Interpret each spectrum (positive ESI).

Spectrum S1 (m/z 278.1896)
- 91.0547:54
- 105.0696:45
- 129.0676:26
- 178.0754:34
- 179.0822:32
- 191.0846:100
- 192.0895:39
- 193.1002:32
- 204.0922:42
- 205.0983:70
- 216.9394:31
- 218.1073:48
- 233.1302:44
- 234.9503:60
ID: Composition C20H24N+; not identified further. A better scan would help confirm this. Some main peaks are unassigned, so the spectrum may be mixed. Retention 3.3 min.

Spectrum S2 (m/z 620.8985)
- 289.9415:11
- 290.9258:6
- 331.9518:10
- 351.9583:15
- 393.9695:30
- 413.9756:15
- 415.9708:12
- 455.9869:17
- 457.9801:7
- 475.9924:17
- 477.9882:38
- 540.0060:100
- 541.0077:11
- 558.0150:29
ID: Reads as inorganic or metal-containing ion. (p = 0.80). Retention 4.0 min.

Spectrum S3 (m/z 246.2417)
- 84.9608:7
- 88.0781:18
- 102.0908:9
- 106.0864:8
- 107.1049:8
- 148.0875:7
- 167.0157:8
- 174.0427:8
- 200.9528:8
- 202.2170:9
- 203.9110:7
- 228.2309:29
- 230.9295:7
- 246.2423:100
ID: Ion formula probably C14H32NO2+. Retention 4.6 min.

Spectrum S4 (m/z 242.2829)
- 66.8932:9
- 86.1007:8
- 100.1122:39 <C6H14N+>
- 130.1599:12 <C8H20N+>
- 142.1582:100 <C9H20N+>
- 143.1597:14
- 164.0361:9
- 184.2072:24 <C12H26N+ (C4H10 lost)>
- 185.0995:9
- 186.2202:56 <C12H28N+ (C4H8 lost)>
- 187.2237:11
- 188.9546:9
- 239.9499:11
- 242.2832:90 <precursor>
ID: Composition C16H36N+; not identified further. Class: Organonitrogen compounds. A better scan would help confirm this. (p = 0.97). Retention 4.8 min.

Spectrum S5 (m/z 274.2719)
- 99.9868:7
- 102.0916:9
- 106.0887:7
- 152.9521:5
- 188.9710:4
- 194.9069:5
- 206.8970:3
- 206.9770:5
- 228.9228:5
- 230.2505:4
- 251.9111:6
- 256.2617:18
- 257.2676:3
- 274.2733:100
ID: Composition C16H36NO2+; not identified further. A better scan would help confirm this. Retention 5.2 min.

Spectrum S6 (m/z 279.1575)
- 77.0437:2
- 91.0512:2
- 105.0689:3
- 117.0701:3
- 121.0284:11 <C7H5O2+>
- 149.0227:100 <C8H5O3+>
- 150.0260:14
- 190.0795:4
- 191.0853:5 <C15H11+ (CH12O4 lost)>
- 192.0866:2
- 203.0858:3
- 205.0981:2
- 218.1111:4
- 233.1288:3
ID: C16H23O4+; most likely C16H22O4 as [M+H]+. No structure assigned. Class: Benzene and substituted derivatives. (p = 0.84). Retention 7.0 min.
Ranked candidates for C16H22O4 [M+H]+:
- Diisobutyl phthalate, CC(C)COC(=O)c1ccccc1C(=O)OCC(C)C: 0.10
- Dibutyl phthalate, CCCCOC(=O)c1ccccc1C(=O)OCCCC: 0.07
- Octyl hydrogen phthalate, CCCCCCCCOC(=O)c1ccccc1C(=O)O: 0.07
- something else: 0.76

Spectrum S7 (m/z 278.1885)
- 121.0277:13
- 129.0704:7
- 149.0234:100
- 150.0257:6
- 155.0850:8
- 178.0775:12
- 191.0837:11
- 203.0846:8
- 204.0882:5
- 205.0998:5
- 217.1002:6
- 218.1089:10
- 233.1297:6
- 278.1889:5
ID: Composition C20H24N+; not identified further. A better scan would help confirm this. Some main peaks are unassigned, so the spectrum may be mixed. Retention 7.1 min.

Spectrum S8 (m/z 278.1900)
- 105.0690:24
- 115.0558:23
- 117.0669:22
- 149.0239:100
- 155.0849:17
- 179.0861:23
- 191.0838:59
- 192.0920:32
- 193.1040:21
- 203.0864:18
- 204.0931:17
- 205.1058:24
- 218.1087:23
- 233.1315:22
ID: Composition C20H24N+; not identified further. Some main peaks are unassigned, so the spectrum may be mixed. Retention 7.7 min.

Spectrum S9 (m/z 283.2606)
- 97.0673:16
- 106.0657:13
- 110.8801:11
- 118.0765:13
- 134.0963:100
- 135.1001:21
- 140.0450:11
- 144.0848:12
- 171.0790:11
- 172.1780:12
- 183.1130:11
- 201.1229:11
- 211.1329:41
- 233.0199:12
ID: Ion formula probably C18H35O2+. A better scan would help confirm this. Some main peaks are unassigned, so the spectrum may be mixed. Retention 8.3 min.

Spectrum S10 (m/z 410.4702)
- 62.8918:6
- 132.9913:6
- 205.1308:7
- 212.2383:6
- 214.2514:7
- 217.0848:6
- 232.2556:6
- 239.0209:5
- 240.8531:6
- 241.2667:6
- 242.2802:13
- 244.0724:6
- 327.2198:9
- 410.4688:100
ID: Ion formula probably C28H60N+. A better scan would help confirm this. Retention 8.8 min.

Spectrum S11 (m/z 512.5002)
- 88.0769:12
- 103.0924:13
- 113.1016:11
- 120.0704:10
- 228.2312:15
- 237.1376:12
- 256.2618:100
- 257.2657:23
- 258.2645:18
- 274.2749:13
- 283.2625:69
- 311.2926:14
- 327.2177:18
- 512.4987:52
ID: Formula candidates: C32H66NO3+ 0.21. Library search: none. Retention 9.1 min.

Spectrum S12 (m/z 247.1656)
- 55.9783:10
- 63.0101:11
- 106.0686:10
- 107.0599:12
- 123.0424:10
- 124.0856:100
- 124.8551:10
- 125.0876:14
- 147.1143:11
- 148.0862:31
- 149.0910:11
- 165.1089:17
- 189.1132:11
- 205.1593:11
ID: Ion formula probably C11H23N2O4+. Retention 9.2 min.

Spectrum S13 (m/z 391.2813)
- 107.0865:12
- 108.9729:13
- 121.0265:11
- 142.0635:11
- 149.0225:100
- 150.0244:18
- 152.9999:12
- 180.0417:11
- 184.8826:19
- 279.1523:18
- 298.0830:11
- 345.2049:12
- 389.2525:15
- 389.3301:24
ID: Ion formula probably C24H39O4+. A better scan would help confirm this. Retention 9.2 min.

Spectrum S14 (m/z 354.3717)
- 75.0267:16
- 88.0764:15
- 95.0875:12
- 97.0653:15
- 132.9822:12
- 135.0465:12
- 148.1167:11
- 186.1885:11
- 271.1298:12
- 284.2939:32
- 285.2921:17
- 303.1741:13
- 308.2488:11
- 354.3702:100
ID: Composition C23H48NO+; not identified further. A better scan would help confirm this. Some main peaks are unassigned, so the spectrum may be mixed. Retention 9.5 min.

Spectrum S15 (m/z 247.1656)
- 105.0698:9 <C8H9+>
- 107.0598:25 <C6H7N2+>
- 121.0244:9
- 121.1009:11
- 124.0867:100 <C6H10N3+>
- 125.0874:14
- 131.0658:10
- 133.0969:9
- 148.0871:20 <C8H10N3+ (C4H9N3 lost)>
- 163.1057:9
- 165.1105:22
- 173.0347:8
- 190.1097:9 <C9H12N5+ (C3H7N lost)>
- 228.2279:10
ID: Composition C12H19N6+; not identified further. A better scan would help confirm this. (p = 0.92). Retention 9.7 min.

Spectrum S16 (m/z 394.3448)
- 90.9773:1
- 117.0684:1
- 134.0956:17 <C9H12N+>
- 135.1003:3
- 151.0513:1
- 282.2198:1 <C20H28N+>
- 308.2461:1
- 322.2518:4 <C23H32N+ (C5H12 lost)>
- 323.2573:3
- 324.2609:1
- 325.2620:1
- 355.2466:1
- 379.3112:1
- 394.3459:100 <precursor>
ID: C28H44N+; most likely C28H43N as [M+H]+. No structure assigned. A better scan would help confirm this. (p = 0.92). Retention 9.8 min.
Ranked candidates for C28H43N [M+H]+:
- DODPA, CC(C)(C)CC(C)(C)c1ccc(Nc2ccc(C(C)(C)CC(C)(C)C)cc2)cc1: 0.30
- CCC(C)CC(C)(C)c1ccc(Nc2ccc(C(C)(C)CC(C)(C)C)cc2)cc1: 0.05
- something else: 0.65

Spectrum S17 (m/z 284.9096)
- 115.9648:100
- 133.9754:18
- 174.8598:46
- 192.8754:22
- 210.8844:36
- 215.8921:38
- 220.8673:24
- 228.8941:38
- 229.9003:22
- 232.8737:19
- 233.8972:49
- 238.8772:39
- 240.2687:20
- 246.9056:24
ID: Reads as inorganic or metal-containing ion. A better scan would help confirm this. (p = 0.74). Retention 12.6 min.

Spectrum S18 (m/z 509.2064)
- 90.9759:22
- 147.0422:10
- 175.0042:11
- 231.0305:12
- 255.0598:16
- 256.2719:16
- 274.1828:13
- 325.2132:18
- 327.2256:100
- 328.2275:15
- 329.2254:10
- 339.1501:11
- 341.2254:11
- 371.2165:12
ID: Formula candidates: C23H33N4O7S+ 0.09. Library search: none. Retention 12.7 min.

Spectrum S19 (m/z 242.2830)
- 100.1118:51 <C6H14N+>
- 114.9550:13
- 115.9633:12
- 116.9738:12
- 124.0835:11
- 128.1481:25
- 130.1602:16 <C8H20N+>
- 142.1584:100 <C9H20N+>
- 156.0870:9
- 184.2074:30 <C12H26N+ (C4H10 lost)>
- 186.2206:45 <C12H28N+ (C4H8 lost)>
- 189.1109:12
- 238.8770:11
- 242.2829:85 <precursor>
ID: [M]+ of C16H36N; probably Tetrabutylammonium, CCCC[N+](CCCC)(CCCC)CCCC or a near isomer. Class: Organonitrogen compounds. A better scan would help confirm this. (p = 0.86). Retention 12.7 min.
Ranked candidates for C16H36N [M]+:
- Tetrabutylammonium, CCCC[N+](CCCC)(CCCC)CCCC: 0.38
- butyl-ethyl-dipentylazanium, CCCCC[N+](CC)(CCCC)CCCCC: 0.04
- something else: 0.58

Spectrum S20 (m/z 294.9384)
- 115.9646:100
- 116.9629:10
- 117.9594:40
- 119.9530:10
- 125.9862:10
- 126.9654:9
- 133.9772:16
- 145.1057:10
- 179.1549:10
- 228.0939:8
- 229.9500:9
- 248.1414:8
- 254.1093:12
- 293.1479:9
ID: No confident formula. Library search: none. Retention 13.3 min.

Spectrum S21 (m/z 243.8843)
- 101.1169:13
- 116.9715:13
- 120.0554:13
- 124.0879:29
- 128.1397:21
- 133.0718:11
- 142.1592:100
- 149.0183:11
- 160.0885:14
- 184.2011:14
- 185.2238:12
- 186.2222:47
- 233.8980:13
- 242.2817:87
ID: No confident formula. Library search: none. Retention 13.4 min.

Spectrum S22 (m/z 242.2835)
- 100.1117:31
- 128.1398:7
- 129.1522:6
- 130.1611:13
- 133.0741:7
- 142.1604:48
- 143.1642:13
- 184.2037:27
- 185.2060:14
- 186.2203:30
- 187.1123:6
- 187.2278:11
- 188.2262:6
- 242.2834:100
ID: Composition C16H36N+; not identified further. A better scan would help confirm this. Retention 14.0 min.

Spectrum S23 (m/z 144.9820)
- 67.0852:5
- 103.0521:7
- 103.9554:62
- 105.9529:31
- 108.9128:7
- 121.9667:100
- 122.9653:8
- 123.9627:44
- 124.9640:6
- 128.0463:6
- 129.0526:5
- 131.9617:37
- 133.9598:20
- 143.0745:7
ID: Reads as inorganic or metal-containing ion. (p = 0.80). Retention 14.0 min.

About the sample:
Instrument: maXis
Method: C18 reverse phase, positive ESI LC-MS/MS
Run type: blank
Repository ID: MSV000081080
